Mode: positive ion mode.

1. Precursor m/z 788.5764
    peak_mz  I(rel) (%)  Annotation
     57.071           2
     59.050          24    C3H7O+
     71.086           2
     73.029           1
     73.066           1
     81.070           2
     87.045           2
     89.060           8   C4H9O2+
     95.086           2
    103.076          18  C5H11O2+
    109.101           1
    133.086           2
    147.102           1
    255.232         100 C16H31O2+
    256.235          17
    257.238           2
    311.294          10 C20H39O2+
    312.298           3
-> Likely formula C39H78O14 ([M+NH4]+, ion C39H82NO14+). RT 1165 s.
Chance of each structure for C39H78O14 [M+NH4]+: CCCCCCCCCCCCCC(=O)OCCOCCOCCOCCOCCOCCOCCOCCOCCOCCOCCOCCOC (in silico) 0.19; none of these 0.81

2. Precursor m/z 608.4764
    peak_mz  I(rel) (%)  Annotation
     57.071           4
     59.050           2
     67.055           2
     74.097           1
     81.071           2
     88.022           2
     89.060           3
     95.086           3
    109.102           3
    116.053           3
    157.122           7  C9H17O2+
    171.138          99 C10H19O2+
    172.141          10
    199.169           7 C12H23O2+
    227.201         100 C14H27O2+
    228.204          15
    307.262           2
    308.267           1
-> [M+NH4]+ of C32H62O9; a weak lead is CCCCCCCCCCCC(=O)OCCOCCOCCOCCOCCOCCOC(=O)CCCCCCC or something close to it. RT 1167 s.
Chance of each structure for C32H62O9 [M+NH4]+: CCCCCCCCCCCC(=O)OCCOCCOCCOCCOCCOCCOC(=O)CCCCCCC 0.65; CCCCCCCCCCCC(=O)OCCOCCOCCOCCOCCOCCOC(=O)C(CC)CCCC 0.09; none of these 0.26

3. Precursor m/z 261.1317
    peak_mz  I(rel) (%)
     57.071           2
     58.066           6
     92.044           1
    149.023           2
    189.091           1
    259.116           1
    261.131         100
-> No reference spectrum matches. No formula scored well. Fragments with one fitting formula: 58.066 C3H8N+, 57.071 C4H9+. RT 1170 s.

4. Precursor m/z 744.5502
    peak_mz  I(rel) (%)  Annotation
     57.071           2
     59.050          22    C3H7O+
     71.086           1
     87.045           1
     89.060           4
     95.086           2
    100.076           1
    103.076          17  C5H11O2+
    104.079           1
    109.102           1
    133.086           1
    147.102           2
    255.232         100 C16H31O2+
    256.235          20
    257.239           2
    311.295           2
    312.298           2
    413.266           2
-> Likely formula C37H74O13 ([M+NH4]+, ion C37H78NO13+). RT 1173 s.
Chance of each structure for C37H74O13 [M+NH4]+: CCCCCCCCCCCCCC(=O)OCCOCCOCCOCCOCCOCCOCCOCCOCCOCCOCCOC (in silico) 0.20; none of these 0.80

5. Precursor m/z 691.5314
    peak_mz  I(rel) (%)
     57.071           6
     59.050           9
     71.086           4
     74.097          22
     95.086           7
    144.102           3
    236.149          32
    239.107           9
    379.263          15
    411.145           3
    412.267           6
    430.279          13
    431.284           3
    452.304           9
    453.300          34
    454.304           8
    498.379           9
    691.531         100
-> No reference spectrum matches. No formula scored well. Fragments with one fitting formula: 95.086 C7H11+, 74.097 C4H12N+, 71.086 C5H11+, 59.050 C3H7O+, 57.071 C4H9+. RT 1175 s.

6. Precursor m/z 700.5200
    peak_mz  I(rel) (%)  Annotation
    100.076          37
    101.079           2
    103.076          13  C5H11O2+
    116.053          11
    133.086           1
    147.102           3
    255.232         100 C16H31O2+
    256.235          19
    257.238           1
    311.294           5
    312.298           1
    362.124           2
    418.187           1
    472.234           7
    473.238           3
    474.236           1
    504.206           1
-> Best ion formula, uncertain: C35H74NO12+. A better scan would help confirm this. RT 1179 s.

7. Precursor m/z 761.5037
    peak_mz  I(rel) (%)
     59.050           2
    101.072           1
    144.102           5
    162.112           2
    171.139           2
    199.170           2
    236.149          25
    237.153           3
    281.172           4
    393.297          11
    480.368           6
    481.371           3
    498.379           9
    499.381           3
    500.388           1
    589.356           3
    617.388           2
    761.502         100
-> Composition C38H74NaO13+; not identified further. Another ion of the same compound would help confirm this. RT 1190 s.

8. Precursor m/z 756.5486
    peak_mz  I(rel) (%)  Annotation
     57.071           5     C4H9+
     67.055           1
     71.086           2
     73.029           1
     81.071           1
     89.060           2
     95.086           1
    127.112           1
    171.138         100 C10H19O2+
    172.141          13
    199.169          95 C12H23O2+
    200.173          15
    201.175           1
    236.149           1
-> Tentatively CCCCCCCCCC(=O)OCCOCCOCCOCCOCCOCCOCCOCCOCCOCCOC(=O)CCCCCCC (C38H74O13, [M+NH4]+). RT 1190 s.
Chance of each structure for C38H74O13 [M+NH4]+: CCCCCCCCCC(=O)OCCOCCOCCOCCOCCOCCOCCOCCOCCOCCOC(=O)CCCCCCC 0.52; CCCCCCCCCCCC(=O)OCCOCCOCCOCCOCCOCCOCCOCCOCCOCCOC(=O)CCCCC 0.09; CCCCCCCCCC(=O)OCCOCCOCCOCCOCCOCCOCCOCCOCCOCCOC(=O)C(CC)CCCC 0.09; none of these 0.30

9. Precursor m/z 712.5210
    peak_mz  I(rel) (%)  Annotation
     57.071           4     C4H9+
     71.086           2
     81.070           1
     85.102           1
     89.060           2
     95.086           1
    171.138         100 C10H19O2+
    172.141          11
    199.169          96 C12H23O2+
    200.173          13
-> Tentatively CCCCCCCCCC(=O)OCCOCCOCCOCCOCCOCCOCCOCCOCCOC(=O)CCCCCCC (C36H70O12, [M+NH4]+). RT 1199 s.
Chance of each structure for C36H70O12 [M+NH4]+: CCCCCCCCCC(=O)OCCOCCOCCOCCOCCOCCOCCOCCOCCOC(=O)CCCCCCC 0.66; CCCCCCCCCC(=O)OCCOCCOCCOCCOCCOCCOCCOCCOCCOC(=O)C(CC)CCCC 0.14; CCCCCCCCCCCC(=O)OCCOCCOCCOCCOCCOCCOCCOCCOCCOC(=O)CCCCC 0.03; none of these 0.17

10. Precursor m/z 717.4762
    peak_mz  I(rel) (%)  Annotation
     89.060           1   C4H9O2+
    545.330           3 C26H50NaO10+
    546.332           1
    573.360           2 C28H54NaO10+
    574.361           1
    717.475         100 precursor
-> Tentatively CCCCCCCCCC(=O)OCCOCCOCCOCCOCCOCCOCCOCCOCCOC(=O)CCCCCCC (C36H70O12, [M+Na]+). Another ion of the same compound would help confirm this. RT 1199 s.

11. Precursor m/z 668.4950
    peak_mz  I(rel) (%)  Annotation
     57.071           4     C4H9+
     71.086           2
     89.060           1
     95.086           1
    148.087           2
    149.023           5   C8H5O3+
    165.114           5  C7H17O4+
    171.138         100 C10H19O2+
    172.141          11
    199.169          98 C12H23O2+
    200.173          13
-> Tentatively CCCCCCCCCC(=O)OCCOCCOCCOCCOCCOCCOCCOCCOC(=O)CCCCCCC (C34H66O11, [M+NH4]+). RT 1210 s.
Chance of each structure for C34H66O11 [M+NH4]+: CCCCCCCCCC(=O)OCCOCCOCCOCCOCCOCCOCCOCCOC(=O)CCCCCCC 0.51; CCCCCCCCCC(=O)OCCOCCOCCOCCOCCOCCOCCOCCOC(=O)C(CC)CCCC 0.18; none of these 0.31

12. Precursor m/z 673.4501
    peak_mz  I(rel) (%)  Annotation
     89.060           1   C4H9O2+
    149.023           1   C8H5O3+
    227.201           1 C14H27O2+
    501.304           2 C24H46NaO9+
    502.309           1
    529.335           2 C26H50NaO9+
    530.339           1
    673.449         100 precursor
-> Likely formula C34H66O11 ([M+Na]+, ion C34H66NaO11+). Another ion of the same compound would help confirm this. RT 1212 s.

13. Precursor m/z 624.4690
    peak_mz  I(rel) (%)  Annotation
     57.071           3
     71.086           1
    171.138          97 C10H19O2+
    172.141          11
    199.169         100 C12H23O2+
    200.173          14
    270.279           1
    282.279           1
-> Tentatively CCCCCCCCCC(=O)OCCOCCOCCOCCOCCOCCOCCOC(=O)CCCCCCC (C32H62O10, [M+NH4]+). Class: Fatty Acyls. RT 1222 s.
Chance of each structure for C32H62O10 [M+NH4]+: CCCCCCCCCC(=O)OCCOCCOCCOCCOCCOCCOCCOC(=O)CCCCCCC 0.51; CCCCCCCCCC(=O)OCCOCCOCCOCCOCCOCCOCCOC(=O)C(CC)CCCC 0.15; none of these 0.34

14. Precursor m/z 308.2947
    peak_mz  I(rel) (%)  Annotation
     57.071          57     C4H9+
     67.055          32     C5H7+
     69.071          61     C5H9+
     71.086          59    C5H11+
     81.071          69     C6H9+
     83.086          53    C6H11+
     95.086          80    C7H11+
     97.102          46    C7H13+
    107.086          19    C8H11+
    109.102          52    C8H13+
    121.102          26    C9H13+
    123.117          28    C9H15+
    133.101          19
    149.024          41
    219.990          35
    221.986          20
    238.001          25
    306.160         100
-> Best ion formula, uncertain: C20H38NO+. The call may need more than this one scan. RT 1229 s.

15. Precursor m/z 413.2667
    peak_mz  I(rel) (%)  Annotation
     57.071         100     C4H9+
     71.086         100    C5H11+
     74.097          13
     85.102          28    C6H13+
     89.060          49   C4H9O2+
    125.000          52  C2H6O4P+
    169.026          14
    171.006          24  C3H8O6P+
    187.046          13
    189.016          47 C3H10O7P+
    194.974          13
    205.056          48
    235.978          16
    253.988          13
    301.141          62 C11H26O7P+
    317.181          31
    335.062          12
    413.267          31 precursor
-> Best ion formula, uncertain: C19H42O7P+. RT 1231 s.

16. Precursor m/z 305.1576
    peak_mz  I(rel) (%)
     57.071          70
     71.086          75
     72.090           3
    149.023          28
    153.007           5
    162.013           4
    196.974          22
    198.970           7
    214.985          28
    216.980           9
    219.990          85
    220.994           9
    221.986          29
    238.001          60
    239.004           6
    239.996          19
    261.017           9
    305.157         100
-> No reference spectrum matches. No formula scored well. Fragments with one fitting formula: 71.086 C5H11+, 57.071 C4H9+. RT 1238 s.

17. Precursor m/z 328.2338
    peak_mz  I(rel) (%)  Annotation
     56.966           3
     57.071          26     C4H9+
     71.086          25    C5H11+
     74.097          63
     83.086           5    C6H11+
     84.960           7
     85.102          15    C6H13+
     87.045           5   C4H7O2+
     89.060          47   C4H9O2+
     98.985         100
    116.995           5
    125.000           3
    133.086          17
    197.012           3
    219.055           5
    222.991           5
    240.910           6
    241.002          18
-> Best ion formula, uncertain: C14H34NO7+. RT 1260 s.

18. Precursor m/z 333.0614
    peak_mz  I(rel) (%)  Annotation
     57.035          11    C3H5O+
     57.071          10
     59.050          34
     71.086          16
     81.070           3
     84.960          17
     87.045         100   C4H7O2+
     88.048           3
     98.985          19
     99.081           9
    149.023          22   C8H5O3+
    161.012           3
    178.951           3
    219.054           7
    247.049           3
    264.039          15
    292.033           6
    331.209          11
-> Best ion formula, uncertain: C16H13O8+. RT 1269 s.

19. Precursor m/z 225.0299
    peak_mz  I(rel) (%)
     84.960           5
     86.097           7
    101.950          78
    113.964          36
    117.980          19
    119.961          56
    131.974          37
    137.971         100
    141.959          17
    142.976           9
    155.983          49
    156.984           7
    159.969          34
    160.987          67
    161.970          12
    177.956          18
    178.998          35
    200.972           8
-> Reads as inorganic or metal-containing ion. RT 1293 s.

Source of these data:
Organism or sample type: Theonella swinhoei
MS platform: Q Exactive
Strain: yellow chemotype
Project: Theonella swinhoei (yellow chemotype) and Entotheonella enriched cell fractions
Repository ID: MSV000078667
